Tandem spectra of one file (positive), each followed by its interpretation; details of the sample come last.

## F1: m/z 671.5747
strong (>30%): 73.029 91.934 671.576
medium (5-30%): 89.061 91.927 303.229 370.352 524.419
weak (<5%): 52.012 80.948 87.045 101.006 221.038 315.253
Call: The ion is C45H76NaO2+. This scan alone may not settle the call. It comes off at 17.2 min.

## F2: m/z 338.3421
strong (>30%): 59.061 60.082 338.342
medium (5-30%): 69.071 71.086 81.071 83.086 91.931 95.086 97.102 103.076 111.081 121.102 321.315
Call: Likely formula C22H43NO ([M+H]+, ion C22H44NO+). (p = 0.80). It comes off at 17.2 min.
Peak assignments: 60.082 = C3H10N+; 69.071 = C5H9+; 71.086 = C5H11+; 81.071 = C6H9+; 83.086 = C6H11+; 95.086 = C7H11+; 97.102 = C7H13+; 111.081 = C7H11O+; 121.102 = C9H13+; 321.315 = C22H41O+ (loss of NH3); 338.342 = C22H44NO+ (precursor)

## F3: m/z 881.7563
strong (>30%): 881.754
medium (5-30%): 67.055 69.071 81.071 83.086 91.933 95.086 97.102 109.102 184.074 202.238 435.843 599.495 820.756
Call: Fragments with one fitting formula: 109.102 C8H13+, 97.102 C7H13+, 95.086 C7H11+, 83.086 C6H11+, 81.071 C6H9+, 69.071 C5H9+, 67.055 C5H7+. No formula scored well. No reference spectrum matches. It comes off at 17.2 min.

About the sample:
Species: Homo sapiens
Mass spectrometer: Q-Exactive
Preparation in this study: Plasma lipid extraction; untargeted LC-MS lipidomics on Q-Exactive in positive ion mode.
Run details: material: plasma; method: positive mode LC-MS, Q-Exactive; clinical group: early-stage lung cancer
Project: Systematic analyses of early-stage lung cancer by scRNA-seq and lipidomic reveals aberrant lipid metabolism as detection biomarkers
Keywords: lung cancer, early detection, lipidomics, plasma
